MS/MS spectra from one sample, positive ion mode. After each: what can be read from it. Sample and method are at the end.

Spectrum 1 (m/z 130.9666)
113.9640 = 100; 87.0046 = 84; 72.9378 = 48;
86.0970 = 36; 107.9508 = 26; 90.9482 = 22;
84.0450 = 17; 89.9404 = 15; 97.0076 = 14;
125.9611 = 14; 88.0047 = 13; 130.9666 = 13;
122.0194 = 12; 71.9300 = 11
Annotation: Probably not a sample metabolite as such: iron adduct ion, FeC2H5NO2+. Retention 2.2 min.

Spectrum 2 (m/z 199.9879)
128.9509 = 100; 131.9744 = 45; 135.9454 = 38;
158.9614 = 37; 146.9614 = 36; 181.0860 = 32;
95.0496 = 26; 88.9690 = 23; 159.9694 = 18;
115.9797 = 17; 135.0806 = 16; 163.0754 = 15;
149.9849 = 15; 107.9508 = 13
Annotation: Likely inorganic or metal-containing ion. Retention 2.2 min.

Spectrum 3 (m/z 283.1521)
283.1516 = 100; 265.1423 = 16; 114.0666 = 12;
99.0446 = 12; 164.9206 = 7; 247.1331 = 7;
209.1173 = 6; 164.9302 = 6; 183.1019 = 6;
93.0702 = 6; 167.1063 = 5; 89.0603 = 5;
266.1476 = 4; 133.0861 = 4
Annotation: Composition C13H24NaO5+; not identified further. A better scan would help confirm this. Retention 2.3 min.

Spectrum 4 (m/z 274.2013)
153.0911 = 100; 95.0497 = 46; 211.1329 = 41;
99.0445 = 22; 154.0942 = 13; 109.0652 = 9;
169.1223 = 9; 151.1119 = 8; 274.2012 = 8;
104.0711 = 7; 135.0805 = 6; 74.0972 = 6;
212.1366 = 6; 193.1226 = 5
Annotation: Tentative composition C14H28NO4+. Much of the strong signal is not assigned to this ion. Retention 2.3 min.

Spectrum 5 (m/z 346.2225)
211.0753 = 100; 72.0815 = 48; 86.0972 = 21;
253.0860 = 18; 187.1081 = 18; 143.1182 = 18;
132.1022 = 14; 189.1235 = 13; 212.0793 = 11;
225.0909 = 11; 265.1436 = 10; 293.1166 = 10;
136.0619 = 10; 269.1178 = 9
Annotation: Tentative composition C17H32NO6+. A better scan would help confirm this. Much of the strong signal is not assigned to this ion. Retention 2.3 min.

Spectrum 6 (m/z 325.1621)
325.1620 = 100 (precursor); 307.1514 = 19 (C15H24NaO5+ (H2O lost)); 123.0806 = 3 (C8H11O+);
179.0703 = 3; 271.1161 = 3 (C11H20NaO6+ (C4H6 lost)); 308.1535 = 3;
187.1067 = 2; 225.2181 = 2; 132.8810 = 2;
116.0706 = 2; 260.1156 = 2; 253.8872 = 2;
91.8881 = 2; 86.0971 = 2
Annotation: Tentative composition C15H26NaO6+. A better scan would help confirm this. Retention 2.4 min.

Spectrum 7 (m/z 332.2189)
86.0970 = 100 (C5H12N+); 74.0971 = 96 (C4H12N+); 110.0716 = 27 (C5H8N3+);
183.1016 = 24 (C10H15O3+); 72.0815 = 19 (C4H10N+); 149.0600 = 17 (C9H9O2+);
279.1230 = 14; 95.0497 = 12 (C6H7O+); 227.1143 = 11;
99.0445 = 11 (C5H7O2+); 173.1286 = 10 (C8H17N2O2+); 109.0651 = 10 (C7H9O+);
107.0858 = 9 (C8H11+); 111.0807 = 9 (C7H11O+)
Annotation: Tentative composition C15H30N3O5+. Retention 2.4 min.

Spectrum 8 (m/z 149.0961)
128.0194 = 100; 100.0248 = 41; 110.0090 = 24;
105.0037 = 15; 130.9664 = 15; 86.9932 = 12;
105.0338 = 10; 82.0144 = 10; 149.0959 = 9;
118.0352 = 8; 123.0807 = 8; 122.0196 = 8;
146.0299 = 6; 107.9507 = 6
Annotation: Tentative composition C10H13O+. Much of the strong signal is not assigned to this ion. Retention 2.4 min.

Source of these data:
Source: Homo sapiens
Acquired on: Q Exactive
Study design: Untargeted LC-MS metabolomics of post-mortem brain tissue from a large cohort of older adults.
Material: brain tissue
Title: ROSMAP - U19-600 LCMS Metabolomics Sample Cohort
